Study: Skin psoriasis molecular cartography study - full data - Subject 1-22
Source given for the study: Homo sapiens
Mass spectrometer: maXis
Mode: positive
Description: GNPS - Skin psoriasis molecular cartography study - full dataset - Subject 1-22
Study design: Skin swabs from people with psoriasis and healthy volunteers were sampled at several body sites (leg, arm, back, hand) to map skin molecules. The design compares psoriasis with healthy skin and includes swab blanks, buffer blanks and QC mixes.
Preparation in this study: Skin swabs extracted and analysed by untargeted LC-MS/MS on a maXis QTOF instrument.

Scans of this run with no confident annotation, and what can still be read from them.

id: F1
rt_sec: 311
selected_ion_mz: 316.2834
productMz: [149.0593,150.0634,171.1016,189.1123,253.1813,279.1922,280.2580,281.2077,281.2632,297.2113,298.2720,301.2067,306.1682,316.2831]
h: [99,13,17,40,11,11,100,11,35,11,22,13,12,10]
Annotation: Ion formula probably C18H38NO3+. A better scan would help confirm this.

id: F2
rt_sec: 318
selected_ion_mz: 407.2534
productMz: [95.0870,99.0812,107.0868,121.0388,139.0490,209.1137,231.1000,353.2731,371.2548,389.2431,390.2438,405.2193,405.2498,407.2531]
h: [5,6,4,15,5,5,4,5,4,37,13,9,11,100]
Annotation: Ion formula probably C22H35N2O5+.
Annotated peaks: 407.2531 = C22H35N2O5+ (precursor) | 389.2431 = C22H33N2O4+ (loss of H2O) | 231.1000 = C14H15O3+ (loss of C8H20N2O2) | 209.1137 = C7H17N2O5+ (loss of C15H18) | 139.0490 = C6H7N2O2+ | 121.0388 = C6H5N2O+ | 99.0812 = C6H11O+

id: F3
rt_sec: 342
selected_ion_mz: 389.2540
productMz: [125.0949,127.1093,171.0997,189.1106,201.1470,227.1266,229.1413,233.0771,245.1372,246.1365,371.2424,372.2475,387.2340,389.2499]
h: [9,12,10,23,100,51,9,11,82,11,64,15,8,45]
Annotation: Ion formula probably C20H37O7+.
Annotated peaks: 389.2499 = C20H37O7+ (precursor) | 371.2424 = C20H35O6+ (loss of H2O) | 245.1372 = C12H21O5+ (loss of C8H16O2) | 229.1413 = C12H21O4+ (loss of C8H16O3) | 227.1266 = C12H19O4+ (loss of C8H18O3) | 201.1470 = C11H21O3+ (loss of C9H16O4) | 189.1106 = C9H17O4+ | 171.0997 = C9H15O3+ | 125.0949 = C8H13O+
